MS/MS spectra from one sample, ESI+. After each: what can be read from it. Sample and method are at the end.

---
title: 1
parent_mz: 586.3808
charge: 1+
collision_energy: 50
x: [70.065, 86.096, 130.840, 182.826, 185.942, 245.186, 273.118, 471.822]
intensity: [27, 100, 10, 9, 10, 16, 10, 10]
ion: ["C4H8N+", "C5H12N+", null, null, null, "C12H25N2O3+", null, null]
Best ion formula, uncertain: C28H52N5O8+. RT = 1.6 min

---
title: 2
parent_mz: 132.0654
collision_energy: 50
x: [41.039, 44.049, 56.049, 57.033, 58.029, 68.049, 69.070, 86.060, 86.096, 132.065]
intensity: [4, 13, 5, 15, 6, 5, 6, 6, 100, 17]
The ion is C5H10NO3+. Some main peaks are unassigned, so the spectrum may be mixed. The spectrum may be mixed. RT = 1.6 min

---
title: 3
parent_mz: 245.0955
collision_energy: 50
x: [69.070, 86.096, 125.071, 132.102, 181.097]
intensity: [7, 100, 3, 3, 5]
ion: ["C5H9+ (loss of C5H8N2O3S)", "C5H12N+ (loss of C5H5NO3S)", null, null, "C9H13N2O2+ (loss of CH4OS)"]
C10H17N2O3S+; most likely C10H16N2O3S as [M+H]+. No structure assigned. Class: Carboxylic acids and derivatives. The spectrum may be mixed. RT = 1.5 min.
Candidates for C10H16N2O3S [M+H]+, with the chance of each: Cyclo(L-Pro-OMet), C[S+]([O-])CCC1NC(=O)C2CCCN2C1=O 15%; something else 85%

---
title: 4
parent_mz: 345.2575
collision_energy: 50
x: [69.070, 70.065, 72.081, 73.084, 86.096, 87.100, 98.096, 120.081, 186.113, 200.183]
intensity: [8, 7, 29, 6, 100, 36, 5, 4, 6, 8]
[M+H]+ of C17H33N3O4; a weak lead is Leu-Ile-Val, CCC(C)C(NC(=O)C(N)CC(C)C)C(=O)NC(C(=O)O)C(C)C or something close to it. What was isolated is the M+1 isotope of that ion. RT = 1.6 min

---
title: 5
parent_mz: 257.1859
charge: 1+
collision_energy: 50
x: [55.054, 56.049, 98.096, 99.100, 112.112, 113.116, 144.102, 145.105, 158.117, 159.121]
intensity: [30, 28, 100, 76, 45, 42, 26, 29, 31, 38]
ion: ["C4H7+", "C3H6N+", "C6H12N+ (loss of C7H13NO3)", null, "C7H14N+ (loss of C6H11NO3)", null, "C7H14NO2+ (loss of C6H11NO)", null, "C8H16NO2+ (loss of C5H9NO)", null]
C13H25N2O3+; most likely C13H24N2O3 as [M+H]+. No structure assigned. Class: Carboxylic acids and derivatives. RT = 1.5 min

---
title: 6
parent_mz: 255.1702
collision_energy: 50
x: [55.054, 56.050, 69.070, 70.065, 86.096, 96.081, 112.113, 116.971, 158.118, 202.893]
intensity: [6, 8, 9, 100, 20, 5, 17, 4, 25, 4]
ion: ["C4H7+", "C3H6N+ (loss of C10H17NO3)", "C5H9+ (loss of C8H14N2O3)", "C4H8N+ (loss of C9H15NO3)", "C5H12N+ (loss of C8H11NO3)", "C6H10N+ (loss of C7H13NO3)", "C7H14N+ (loss of C6H9NO3)", null, "C8H16NO2+ (loss of C5H7NO)", null]
C13H23N2O3+; most likely C13H22N2O3 as [M+H]+. No structure assigned. Class: Carboxylic acids and derivatives. RT = 1.6 min

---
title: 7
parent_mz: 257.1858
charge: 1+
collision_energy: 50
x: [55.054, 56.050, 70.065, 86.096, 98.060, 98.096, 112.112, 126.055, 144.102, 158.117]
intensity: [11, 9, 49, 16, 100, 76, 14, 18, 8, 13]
ion: ["C4H7+", "C3H6N+", "C4H8N+ (loss of C9H17NO3)", "C5H12N+ (loss of C8H13NO3)", "C5H8NO+ (loss of C8H17NO2)", "C6H12N+ (loss of C7H13NO3)", "C7H14N+ (loss of C6H11NO3)", "C6H8NO2+ (loss of C7H17NO)", "C7H14NO2+ (loss of C6H11NO)", "C8H16NO2+ (loss of C5H9NO)"]
C13H25N2O3+; most likely C13H24N2O3 as [M+H]+. No structure assigned. Class: Carboxylic acids and derivatives. The spectrum may be mixed. RT = 1.6 min

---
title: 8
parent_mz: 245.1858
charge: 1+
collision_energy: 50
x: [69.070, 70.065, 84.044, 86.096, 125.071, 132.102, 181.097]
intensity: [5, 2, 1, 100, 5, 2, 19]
ion: ["C5H9+ (loss of C7H16N2O3)", null, null, "C5H12N+ (loss of C7H13NO3)", "C6H9N2O+ (loss of C6H16O2)", null, null]
[M+H]+ of C12H24N2O3; a weak lead is H-Leu-Ile-OH, CCC(C)C(NC(=O)C(N)CC(C)C)C(=O)O or something close to it. Class: Carboxylic acids and derivatives. RT = 1.7 min

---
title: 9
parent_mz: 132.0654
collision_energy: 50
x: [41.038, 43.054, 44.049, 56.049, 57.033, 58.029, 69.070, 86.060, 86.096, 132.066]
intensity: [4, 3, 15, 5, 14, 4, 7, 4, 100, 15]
The ion is C5H10NO3+. Some main peaks are unassigned, so the spectrum may be mixed. The spectrum may be mixed. RT = 1.6 min

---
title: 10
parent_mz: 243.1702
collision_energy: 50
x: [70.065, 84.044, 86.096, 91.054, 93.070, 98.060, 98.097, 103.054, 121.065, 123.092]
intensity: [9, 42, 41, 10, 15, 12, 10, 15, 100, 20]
ion: ["C4H8N+ (loss of C8H15NO3)", "C4H6NO+ (loss of C8H17NO2)", "C5H12N+ (loss of C7H11NO3)", "C7H7+ (loss of C5H16N2O3)", "C7H9+ (loss of C5H14N2O3)", "C5H8NO+ (loss of C7H15NO2)", "C6H12N+ (loss of C6H11NO3)", "C8H7+ (loss of C4H16N2O3)", "C8H9O+ (loss of C4H14N2O2)", "C7H11N2+ (loss of C5H12O3)"]
Best ion formula, uncertain: C12H23N2O3+. The spectrum may be mixed. RT = 1.6 min

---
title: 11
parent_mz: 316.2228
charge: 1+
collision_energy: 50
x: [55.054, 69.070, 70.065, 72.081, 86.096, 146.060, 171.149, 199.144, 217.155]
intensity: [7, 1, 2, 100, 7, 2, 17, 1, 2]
ion: ["C4H7+", null, null, "C4H10N+", "C5H12N+", null, "C9H19N2O+ (loss of C6H11NO3)", null, null]
[M+H]+ of C15H29N3O4; probably CC(C)C(N)C(=O)NC(C(=O)NC(C(=O)O)C(C)C)C(C)C or a near isomer. Class: Polypeptides. RT = 1.6 min.
Candidates for C15H29N3O4 [M+H]+, with the chance of each: CC(C)C(N)C(=O)NC(C(=O)NC(C(=O)O)C(C)C)C(C)C 77%; something else 23%

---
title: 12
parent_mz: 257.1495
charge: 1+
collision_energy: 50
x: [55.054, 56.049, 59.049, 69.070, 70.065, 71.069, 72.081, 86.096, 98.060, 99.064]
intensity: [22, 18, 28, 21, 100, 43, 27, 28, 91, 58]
ion: ["C4H7+", "C3H6N+", "C3H7O+ (loss of C9H14N2O3)", "C5H9+ (loss of C7H12N2O4)", "C4H8N+ (loss of C8H13NO4)", null, "C4H10N+ (loss of C8H11NO4)", "C5H12N+ (loss of C7H9NO4)", "C5H8NO+ (loss of C7H13NO3)", null]
C12H21N2O4+; most likely C12H20N2O4 as [M+H]+. No structure assigned. Class: Carboxylic acids and derivatives. RT = 1.7 min

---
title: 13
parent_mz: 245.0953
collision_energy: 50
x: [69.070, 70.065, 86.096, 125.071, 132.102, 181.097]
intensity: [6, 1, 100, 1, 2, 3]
ion: ["C5H9+ (loss of C5H8N2O3S)", null, "C5H12N+ (loss of C5H5NO3S)", null, null, null]
C10H17N2O3S+; most likely C10H16N2O3S as [M+H]+. No structure assigned. Class: Carboxylic acids and derivatives. The spectrum may be mixed. RT = 1.6 min.
Candidates for C10H16N2O3S [M+H]+, with the chance of each: Cyclo(L-Pro-OMet), C[S+]([O-])CCC1NC(=O)C2CCCN2C1=O 15%; something else 85%

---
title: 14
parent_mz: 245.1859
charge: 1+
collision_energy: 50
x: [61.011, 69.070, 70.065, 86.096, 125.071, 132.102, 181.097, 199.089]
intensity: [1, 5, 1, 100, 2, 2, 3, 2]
ion: [null, "C5H9+ (loss of C7H16N2O3)", null, "C5H12N+ (loss of C7H13NO3)", null, null, null, null]
[M+H]+ of C12H24N2O3; a weak lead is H-Leu-Ile-OH, CCC(C)C(NC(=O)C(N)CC(C)C)C(=O)O or something close to it. Class: Carboxylic acids and derivatives. RT = 1.6 min

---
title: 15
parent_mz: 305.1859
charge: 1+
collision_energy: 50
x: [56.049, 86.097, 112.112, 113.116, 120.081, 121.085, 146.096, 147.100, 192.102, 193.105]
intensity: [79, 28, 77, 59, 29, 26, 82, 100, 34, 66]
ion: ["C3H6N+", "C5H12N+", "C7H14N+ (loss of C10H11NO3)", null, "C8H10N+ (loss of C9H15NO3)", null, "C10H12N+ (loss of C7H13NO3)", null, "C11H14NO2+ (loss of C6H11NO)", null]
Best ion formula, uncertain: C17H25N2O3+. Class: Carboxylic acids and derivatives. RT = 1.6 min.
Candidates for C17H24N2O3 [M+H]+, with the chance of each: Ethylaminobenzylmethylcarbonyl group, CCCCC(C(=O)O)N1CCNC(Cc2ccccc2)C1=O 13%; something else 87%

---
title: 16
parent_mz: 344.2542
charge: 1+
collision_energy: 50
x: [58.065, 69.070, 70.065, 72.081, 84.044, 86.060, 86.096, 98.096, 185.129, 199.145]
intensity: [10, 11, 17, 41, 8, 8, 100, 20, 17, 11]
ion: ["C3H8N+", "C5H9+", "C4H8N+", "C4H10N+", "C4H6NO+", "C4H8NO+", "C5H12N+", "C6H12N+", "C9H17N2O2+ (loss of C8H17NO2)", null]
[M+H]+ of C17H33N3O4; a weak lead is Leu-Ile-Val, CCC(C)C(NC(=O)C(N)CC(C)C)C(=O)NC(C(=O)O)C(C)C or something close to it. The spectrum may be mixed. RT = 1.7 min

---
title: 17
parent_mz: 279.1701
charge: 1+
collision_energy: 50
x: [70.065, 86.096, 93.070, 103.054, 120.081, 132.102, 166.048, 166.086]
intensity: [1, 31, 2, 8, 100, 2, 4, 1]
ion: [null, "C5H12N+ (loss of C10H11NO3)", null, "C8H7+ (loss of C7H16N2O3)", "C8H10N+ (loss of C7H13NO3)", null, null, null]
[M+H]+ of C15H22N2O3; a weak lead is H-Phe-Leu-OH, CC(C)CC(NC(=O)C(N)Cc1ccccc1)C(=O)O or something close to it. Class: Carboxylic acids and derivatives. RT = 1.7 min

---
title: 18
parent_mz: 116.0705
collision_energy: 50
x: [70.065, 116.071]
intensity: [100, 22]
ion: ["C4H8N+ (loss of CH2O2)", "C5H10NO2+ precursor"]
C5H10NO2+; most likely C5H9NO2 as [M+H]+. No structure assigned. Class: Carboxylic acids and derivatives. A better scan would help confirm this. RT = 1.7 min.
Candidates for C5H9NO2 [M+H]+, with the chance of each: Proline, O=C(O)C1CCCN1 33%; something else 67%

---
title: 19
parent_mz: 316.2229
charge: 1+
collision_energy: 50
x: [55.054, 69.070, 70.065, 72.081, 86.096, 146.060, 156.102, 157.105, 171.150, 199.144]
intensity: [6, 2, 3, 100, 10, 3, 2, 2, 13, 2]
ion: ["C4H7+", null, null, "C4H10N+", "C5H12N+", null, null, null, "C9H19N2O+ (loss of C6H11NO3)", null]
[M+H]+ of C15H29N3O4; probably CC(C)C(N)C(=O)NC(C(=O)NC(C(=O)O)C(C)C)C(C)C or a near isomer. Class: Polypeptides. RT = 1.7 min.
Candidates for C15H29N3O4 [M+H]+, with the chance of each: CC(C)C(N)C(=O)NC(C(=O)NC(C(=O)O)C(C)C)C(C)C 77%; something else 23%

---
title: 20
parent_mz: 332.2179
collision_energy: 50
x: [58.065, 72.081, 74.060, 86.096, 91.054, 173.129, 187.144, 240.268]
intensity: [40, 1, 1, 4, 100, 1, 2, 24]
ion: ["C3H8N+", null, null, "C5H12N+", "C7H7+", null, null, null]
C15H30N3O5+; most likely C15H29N3O5 as [M+H]+. No structure assigned. A better scan would help confirm this. The spectrum may be mixed. RT = 1.6 min.
Candidates for C15H29N3O5 [M+H]+, with the chance of each: Ile-Thr-Val, CCC(C)C(N)C(=O)NC(C(=O)NC(C(=O)O)C(C)C)C(C)O 45%; Leu-Thr-Val, CC(C)CC(N)C(=O)NC(C(=O)NC(C(=O)O)C(C)C)C(C)O 7%; something else 48%

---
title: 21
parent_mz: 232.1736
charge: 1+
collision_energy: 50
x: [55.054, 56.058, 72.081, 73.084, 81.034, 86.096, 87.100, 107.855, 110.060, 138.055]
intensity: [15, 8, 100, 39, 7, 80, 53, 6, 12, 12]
[M+H]+ of C11H22N2O3; a weak lead is ValylIsoleucine, CCC(C)C(NC(=O)C(N)C(C)C)C(=O)O or something close to it. Class: Carboxylic acids and derivatives. What was isolated is the M+1 isotope of that ion. RT = 1.7 min

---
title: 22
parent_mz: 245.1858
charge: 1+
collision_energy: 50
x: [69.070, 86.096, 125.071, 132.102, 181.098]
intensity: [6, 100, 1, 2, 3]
ion: ["C5H9+ (loss of C7H16N2O3)", "C5H12N+ (loss of C7H13NO3)", null, null, null]
[M+H]+ of C12H24N2O3; a weak lead is H-Leu-Ile-OH, CCC(C)C(NC(=O)C(N)CC(C)C)C(=O)O or something close to it. Class: Carboxylic acids and derivatives. RT = 1.6 min.
Candidates for C12H24N2O3 [M+H]+, with the chance of each: Isoleucylisoleucine, CCC(C)C(N)C(=O)NC(C(=O)O)C(C)CC 6%; Leucylleucine, CC(C)CC(N)C(=O)NC(CC(C)C)C(=O)O 5%; H-Leu-Ile-OH, CCC(C)C(NC(=O)C(N)CC(C)C)C(=O)O 5%; H-Ile-Leu-OH, CCC(C)C(N)C(=O)NC(CC(C)C)C(=O)O 4%; something else 80%

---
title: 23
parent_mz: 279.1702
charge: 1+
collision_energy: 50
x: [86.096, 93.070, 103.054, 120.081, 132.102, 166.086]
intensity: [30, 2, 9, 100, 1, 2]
ion: ["C5H12N+ (loss of C10H11NO3)", null, "C8H7+ (loss of C7H16N2O3)", "C8H10N+ (loss of C7H13NO3)", null, null]
[M+H]+ of C15H22N2O3; a weak lead is H-Phe-Leu-OH, CC(C)CC(NC(=O)C(N)Cc1ccccc1)C(=O)O or something close to it. Class: Carboxylic acids and derivatives. RT = 1.6 min

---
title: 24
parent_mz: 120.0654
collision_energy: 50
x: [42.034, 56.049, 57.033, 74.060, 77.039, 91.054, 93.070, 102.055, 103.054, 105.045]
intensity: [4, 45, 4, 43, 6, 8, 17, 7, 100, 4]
The ion is C4H10NO3+. RT = 1.5 min

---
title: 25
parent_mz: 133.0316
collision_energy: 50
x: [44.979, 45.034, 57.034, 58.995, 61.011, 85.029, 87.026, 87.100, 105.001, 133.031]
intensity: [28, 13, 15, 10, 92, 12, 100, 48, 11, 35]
ion: ["CHS+ (loss of C4H8O2)", "C2H5O+ (loss of C3H4OS)", "C3H5O+ (loss of C2H4OS)", "C2H3S+ (loss of C3H6O2)", "C2H5S+ (loss of C3H4O2)", "C4H5O2+ (loss of CH4S)", "C4H7S+ (loss of CH2O2)", null, "C3H5O2S+ (loss of C2H4)", "C5H9O2S+ precursor"]
C5H9O2S+; most likely C5H8O2S as [M+H]+. No structure assigned. The spectrum may be mixed. RT = 1.5 min.
Candidates for C5H8O2S [M+H]+, with the chance of each: 3-methylsulfanyloxolan-2-one, CSC1CCOC1=O 19%; something else 81%

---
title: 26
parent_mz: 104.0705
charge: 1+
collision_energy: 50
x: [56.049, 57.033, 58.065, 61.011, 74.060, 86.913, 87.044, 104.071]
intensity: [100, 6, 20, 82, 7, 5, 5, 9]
ion: ["C3H6N+ (loss of CH4O2)", "C3H5O+ (loss of CH5NO)", "C3H8N+ (loss of CH2O2)", null, "C3H8NO+ (loss of CH2O)", null, "C4H7O2+ (loss of NH3)", "C4H10NO2+ precursor"]
C4H10NO2+; most likely C4H9NO2 as [M+H]+. No structure assigned. RT = 1.6 min.
Candidates for C4H9NO2 [M+H]+, with the chance of each: (3-aminooxetan-3-yl)methanol, NC1(CO)COC1 11%; something else 89%

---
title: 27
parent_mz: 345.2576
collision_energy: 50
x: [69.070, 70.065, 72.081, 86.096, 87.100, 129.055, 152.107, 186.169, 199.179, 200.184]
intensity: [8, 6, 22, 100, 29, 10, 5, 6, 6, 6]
[M+H]+ of C17H33N3O4; a weak lead is Leu-Ile-Val, CCC(C)C(NC(=O)C(N)CC(C)C)C(=O)NC(C(=O)O)C(C)C or something close to it. What was isolated is the M+1 isotope of that ion. RT = 1.5 min

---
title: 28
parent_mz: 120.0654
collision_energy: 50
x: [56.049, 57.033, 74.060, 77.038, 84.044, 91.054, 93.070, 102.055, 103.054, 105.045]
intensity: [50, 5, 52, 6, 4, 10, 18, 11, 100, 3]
The ion is C4H10NO3+. RT = 1.6 min

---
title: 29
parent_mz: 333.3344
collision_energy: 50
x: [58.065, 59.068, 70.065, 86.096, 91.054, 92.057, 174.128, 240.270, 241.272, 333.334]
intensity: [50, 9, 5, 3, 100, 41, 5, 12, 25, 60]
The ion is C23H42N+. Class: Benzene and substituted derivatives. What was isolated is the M+1 isotope of that ion. RT = 1.7 min

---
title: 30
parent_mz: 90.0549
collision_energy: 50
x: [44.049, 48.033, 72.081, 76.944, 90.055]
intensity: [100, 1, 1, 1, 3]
ion: ["C2H6N+ (loss of CH2O2)", null, null, null, "C3H8NO2+ precursor"]
[M+H]+ of C3H7NO2; best candidate, uncertain: Alanine, CC(N)C(=O)O. Class: Carboxylic acids and derivatives. RT = 1.6 min.
Candidates for C3H7NO2 [M+H]+, with the chance of each: Alanine, CC(N)C(=O)O 51%; Sarcosine, CNCC(=O)O 13%; something else 36%

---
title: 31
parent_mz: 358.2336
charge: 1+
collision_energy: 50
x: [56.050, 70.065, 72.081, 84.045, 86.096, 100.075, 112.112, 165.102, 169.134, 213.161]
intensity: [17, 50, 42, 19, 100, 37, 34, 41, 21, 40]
ion: ["C3H6N+", "C4H8N+", "C4H10N+", "C4H6NO+", "C5H12N+", "C5H10NO+", "C7H14N+", "C9H13N2O+ (loss of C8H19NO4)", "C9H17N2O+ (loss of C8H15NO4)", null]
C17H32N3O5+; most likely C17H31N3O5 as [M+H]+. No structure assigned. RT = 1.6 min

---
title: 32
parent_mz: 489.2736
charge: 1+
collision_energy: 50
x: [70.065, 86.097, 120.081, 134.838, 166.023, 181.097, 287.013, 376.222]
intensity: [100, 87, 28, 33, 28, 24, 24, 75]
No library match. No confident formula. Small ions: 120.081 C8H10N+, 86.097 C5H12N+, 70.065 C4H8N+. RT = 1.5 min

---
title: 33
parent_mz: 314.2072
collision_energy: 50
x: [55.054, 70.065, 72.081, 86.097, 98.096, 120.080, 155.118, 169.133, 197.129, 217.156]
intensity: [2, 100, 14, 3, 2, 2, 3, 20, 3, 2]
ion: [null, "C4H8N+", "C4H10N+", null, null, null, null, "C9H17N2O+ (loss of C6H11NO3)", null, null]
[M+H]+ of C15H27N3O4; a weak lead is Pro-Val-Val, CC(C)C(NC(=O)C(NC(=O)C1CCCN1)C(C)C)C(=O)O or something close to it. RT = 1.6 min.
Candidates for C15H27N3O4 [M+H]+, with the chance of each: Pro-Val-Val, CC(C)C(NC(=O)C(NC(=O)C1CCCN1)C(C)C)C(=O)O 67%; something else 33%

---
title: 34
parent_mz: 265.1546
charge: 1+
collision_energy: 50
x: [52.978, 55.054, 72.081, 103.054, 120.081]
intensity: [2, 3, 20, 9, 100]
ion: [null, null, "C4H10N+ (loss of C10H11NO3)", "C8H7+ (loss of C6H14N2O3)", "C8H10N+ (loss of C6H11NO3)"]
[M+H]+ of C14H20N2O3; probably Phenylalanylvaline, CC(C)C(NC(=O)C(N)Cc1ccccc1)C(=O)O or a near isomer. Class: Carboxylic acids and derivatives. RT = 1.6 min.
Candidates for C14H20N2O3 [M+H]+, with the chance of each: Phenylalanylvaline, CC(C)C(NC(=O)C(N)Cc1ccccc1)C(=O)O 79%; something else 21%

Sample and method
Organism: Escherichia coli
Mass spectrometer: Thermo Orbitrap Exploris 240
Strain: clinical isolate
Time: 2 h
Material: culture supernatant
Dose: 4x MIC
Dataset: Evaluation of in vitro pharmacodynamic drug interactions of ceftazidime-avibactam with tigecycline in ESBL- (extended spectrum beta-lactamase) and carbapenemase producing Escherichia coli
